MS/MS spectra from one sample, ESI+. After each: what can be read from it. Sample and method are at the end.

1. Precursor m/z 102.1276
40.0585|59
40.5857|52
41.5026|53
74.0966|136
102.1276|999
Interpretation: Losses from the precursor: C2H4 to 74.0966. Ion formula C6H16N+; adduct and structure open. This scan alone may not settle the call. Retention 3.7 min. Energy setting: 50.

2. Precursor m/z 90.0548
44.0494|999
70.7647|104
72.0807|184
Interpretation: Losses from the precursor: CH2O2 to 44.0494. [M+H]+ of C3H7NO2; best candidate, uncertain: Alanine, CC(N)C(=O)O. Class: Carboxylic acids and derivatives. (p = 0.51). Retention 3.7 min. Energy setting: 50.
Ranked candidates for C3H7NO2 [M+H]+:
- Alanine, CC(N)C(=O)O 0.51
- Sarcosine, CNCC(=O)O 0.13
- something else 0.36

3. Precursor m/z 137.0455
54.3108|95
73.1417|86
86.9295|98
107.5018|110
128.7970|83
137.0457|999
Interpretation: Ion formula C5H5N4O+; adduct and structure open. This scan alone may not settle the call. Retention 3.7 min. Energy setting: 50.

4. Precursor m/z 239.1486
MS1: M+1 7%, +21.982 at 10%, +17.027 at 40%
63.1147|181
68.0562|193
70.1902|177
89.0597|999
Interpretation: Ion C10H23O6+, likely [M+H]+ of C10H22O6; structure open. This scan alone may not settle the call. (p = 0.73). Retention 3.7 min. Energy setting: 50.
Ranked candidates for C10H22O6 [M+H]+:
- pentaethylene glycol, OCCOCCOCCOCCOCCO 0.41
- COCC(O)COCCOCCOCCO 0.03
- something else 0.56

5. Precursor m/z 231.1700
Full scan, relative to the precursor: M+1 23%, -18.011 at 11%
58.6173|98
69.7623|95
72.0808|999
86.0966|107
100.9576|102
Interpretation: Peaks explained: 86.0966 C5H12N+, 72.0808 C4H10N+. [M+H]+ of C11H22N2O3; a weak lead is Valylleucine, CC(C)CC(NC(=O)C(N)C(C)C)C(=O)O or something close to it. Class: Carboxylic acids and derivatives. (p = 0.56). Retention 3.7 min. Energy setting: 50.
Ranked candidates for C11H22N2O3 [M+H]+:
- Valylleucine, CC(C)CC(NC(=O)C(N)C(C)C)C(=O)O 0.46
- ValylIsoleucine, CCC(C)C(NC(=O)C(N)C(C)C)C(=O)O 0.05
- NCCCCNC(=O)CCCCCC(=O)O (in silico) 0.03
- something else 0.46

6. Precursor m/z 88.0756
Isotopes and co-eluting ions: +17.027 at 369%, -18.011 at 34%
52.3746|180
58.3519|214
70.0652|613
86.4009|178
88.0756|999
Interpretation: Losses from the precursor: H2O to 70.0652. Ion C4H10NO+, likely [M+H]+ of C4H9NO; structure open. This scan alone may not settle the call. (p = 0.81). Retention 3.7 min. Energy setting: 50.
Ranked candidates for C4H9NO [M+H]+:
- 3-aminobut-3-en-2-ol, C=C(N)C(C)O 0.14
- 2-(1-Aziridinyl)ethanol, OCCN1CC1 0.05
- (1-methylaziridin-2-yl)methanol, CN1CC1CO 0.04
- something else 0.77

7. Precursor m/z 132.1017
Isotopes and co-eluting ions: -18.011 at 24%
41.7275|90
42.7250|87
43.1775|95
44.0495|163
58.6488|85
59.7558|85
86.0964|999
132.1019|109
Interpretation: Losses from the precursor: CH2O2 to 86.0964. Ion C6H14NO2+, likely [M+H]+ of C6H13NO2; structure open. Class: Carboxylic acids and derivatives. (p = 0.99). Retention 3.7 min. Energy setting: 50.
Ranked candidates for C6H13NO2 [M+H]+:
- Leucine, CC(C)CC(N)C(=O)O 0.38
- something else 0.62

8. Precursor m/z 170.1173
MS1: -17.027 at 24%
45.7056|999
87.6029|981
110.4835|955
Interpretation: Ion formula C9H16NO2+; adduct and structure open. This scan alone may not settle the call. Some main peaks are unassigned, so the spectrum may be mixed. Retention 3.7 min. Energy setting: 50.

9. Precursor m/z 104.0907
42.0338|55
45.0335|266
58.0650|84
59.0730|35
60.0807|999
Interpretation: No confident formula. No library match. The spectrum may be mixed. Retention 3.7 min. Energy setting: 50.

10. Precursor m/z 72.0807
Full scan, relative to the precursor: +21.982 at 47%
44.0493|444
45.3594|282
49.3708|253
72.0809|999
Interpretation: Losses from the precursor: C2H4 to 44.0493. Ion formula C4H10N+; adduct and structure open. This scan alone may not settle the call. Retention 3.7 min. Energy setting: 50.

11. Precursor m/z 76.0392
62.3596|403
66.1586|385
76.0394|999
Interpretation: Best ion formula, uncertain: C2H6NO2+. This scan alone may not settle the call. Retention 3.7 min. Energy setting: 50.

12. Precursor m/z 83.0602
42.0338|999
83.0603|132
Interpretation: Ion formula C4H7N2+; adduct and structure open. This scan alone may not settle the call. (p = 0.98). Retention 3.7 min. Energy setting: 50.

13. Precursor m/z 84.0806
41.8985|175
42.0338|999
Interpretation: Losses from the precursor: C3H6 to 42.0338. Ion formula C5H10N+; adduct and structure open. This scan alone may not settle the call. (p = 0.98). Retention 3.7 min. Energy setting: 50.
Ranked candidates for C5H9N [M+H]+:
- Isovaleronitrile, CC(C)CC#N 0.07
- Pentanenitrile, CCCCC#N 0.04
- something else 0.89

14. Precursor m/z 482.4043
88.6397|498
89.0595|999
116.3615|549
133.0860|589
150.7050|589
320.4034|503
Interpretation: Ion C25H56NO7+, likely [M+NH4]+ of C25H52O7; structure open. Retention 3.7 min. Energy setting: 50.

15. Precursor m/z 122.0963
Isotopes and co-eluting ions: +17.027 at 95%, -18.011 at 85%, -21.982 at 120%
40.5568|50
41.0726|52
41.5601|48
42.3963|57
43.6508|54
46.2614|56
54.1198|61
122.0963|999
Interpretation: Ion formula C8H12N+; adduct and structure open. This scan alone may not settle the call. Retention 3.7 min. Energy setting: 50.

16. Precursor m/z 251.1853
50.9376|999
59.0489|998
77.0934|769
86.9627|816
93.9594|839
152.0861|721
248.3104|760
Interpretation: Best ion formula, uncertain: C12H27O5+. This scan alone may not settle the call. Some main peaks are unassigned, so the spectrum may be mixed. Retention 3.8 min. Energy setting: 50.

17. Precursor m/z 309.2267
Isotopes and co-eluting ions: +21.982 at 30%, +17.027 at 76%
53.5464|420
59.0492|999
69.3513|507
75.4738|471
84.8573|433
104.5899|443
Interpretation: Best ion formula, uncertain: C15H33O6+. This scan alone may not settle the call. Some main peaks are unassigned, so the spectrum may be mixed. Retention 3.8 min. Energy setting: 50.

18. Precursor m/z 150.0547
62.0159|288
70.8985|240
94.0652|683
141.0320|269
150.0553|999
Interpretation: Ion C8H8NO2+, likely [M+H]+ of C8H7NO2; structure open. (p = 0.89). Retention 3.8 min. Energy setting: 50.
Ranked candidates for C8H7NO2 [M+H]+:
- 1,3-bis(ethenyl)pyrrole-2,5-dione, C=CC1=CC(=O)N(C=C)C1=O 0.15
- 1H-azonine-2,3-dione, O=C1C=CC=CC=CNC1=O 0.09
- 6-methyl-3H-furo[3,2-b]pyridin-2-one, Cc1cnc2c(c1)OC(=O)C2 0.06
- something else 0.70

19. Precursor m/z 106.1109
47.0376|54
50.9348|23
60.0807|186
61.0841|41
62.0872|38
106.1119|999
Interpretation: Losses from the precursor: C3H9N to 47.0376. No confident formula. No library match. Retention 3.8 min. Energy setting: 50.

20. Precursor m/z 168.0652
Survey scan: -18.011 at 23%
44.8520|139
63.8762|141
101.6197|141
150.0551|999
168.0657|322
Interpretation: Losses from the precursor: H2O to 150.0551. Ion C8H10NO3+, likely [M+H]+ of C8H9NO3; structure open. This scan alone may not settle the call. (p = 0.79). Retention 3.8 min. Energy setting: 50.
Ranked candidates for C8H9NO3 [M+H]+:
- Pyridoxal, Cc1ncc(CO)c(C=O)c1O 0.27
- something else 0.73

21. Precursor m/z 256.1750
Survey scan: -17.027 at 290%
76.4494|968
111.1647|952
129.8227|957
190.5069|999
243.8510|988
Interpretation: Best ion formula, uncertain: C10H26NO6+. This scan alone may not settle the call. Some main peaks are unassigned, so the spectrum may be mixed. Retention 3.8 min. Energy setting: 50.

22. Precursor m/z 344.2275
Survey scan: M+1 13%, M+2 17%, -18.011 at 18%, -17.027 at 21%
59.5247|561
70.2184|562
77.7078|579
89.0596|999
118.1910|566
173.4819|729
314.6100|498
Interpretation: Best ion formula, uncertain: C14H34NO8+. This scan alone may not settle the call. Some main peaks are unassigned, so the spectrum may be mixed. Retention 3.8 min. Energy setting: 50.

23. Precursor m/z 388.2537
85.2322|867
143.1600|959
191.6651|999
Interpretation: Best ion formula, uncertain: C16H38NO9+. This scan alone may not settle the call. Some main peaks are unassigned, so the spectrum may be mixed. Retention 3.8 min. Energy setting: 50.

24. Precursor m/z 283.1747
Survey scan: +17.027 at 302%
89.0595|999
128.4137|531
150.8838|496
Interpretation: Ion formula C12H27O7+; adduct and structure open. This scan alone may not settle the call. Some main peaks are unassigned, so the spectrum may be mixed. Retention 3.8 min. Energy setting: 50.

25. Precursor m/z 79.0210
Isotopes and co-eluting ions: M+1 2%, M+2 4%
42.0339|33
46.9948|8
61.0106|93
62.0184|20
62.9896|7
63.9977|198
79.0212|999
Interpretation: Losses from the precursor: H2O to 61.0106. Likely Dimethyl sulfoxide, C[S+](C)[O-] (C2H6OS, [M+H]+). (p = 0.77). Retention 3.8 min. Energy setting: 50.
Ranked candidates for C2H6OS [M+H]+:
- Dimethyl sulfoxide, C[S+](C)[O-] 0.77
- something else 0.23

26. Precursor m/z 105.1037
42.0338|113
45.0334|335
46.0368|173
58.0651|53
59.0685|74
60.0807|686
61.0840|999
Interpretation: No confident formula. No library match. The spectrum may be mixed. Retention 3.8 min. Energy setting: 50.

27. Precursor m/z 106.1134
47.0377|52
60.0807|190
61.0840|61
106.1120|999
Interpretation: Ion formula C5H14NO+; adduct and structure open. The selected precursor is its M+2 isotope peak. (p = 0.91). Retention 3.8 min. Energy setting: 50.

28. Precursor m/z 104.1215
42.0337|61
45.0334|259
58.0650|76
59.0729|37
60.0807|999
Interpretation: No confident formula. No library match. The spectrum may be mixed. Retention 3.8 min. Energy setting: 50.

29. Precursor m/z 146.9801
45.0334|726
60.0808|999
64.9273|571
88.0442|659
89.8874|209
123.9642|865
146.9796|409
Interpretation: Likely inorganic or metal-containing ion. This scan alone may not settle the call. (p = 0.78) The spectrum may be mixed. Retention 3.8 min. Energy setting: 50.

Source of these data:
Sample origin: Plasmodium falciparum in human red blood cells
Instrument: Thermo Orbitrap Exploris 240
Sample metadata: material: red blood cells; strain: PfD7-GFP; time: 8 h; health: infected; dose: 41 µM; chromatography: HILIC; Atlantis Premier BEH Z-HILIC (100 x 2.1mm, 1.7um)
Dataset: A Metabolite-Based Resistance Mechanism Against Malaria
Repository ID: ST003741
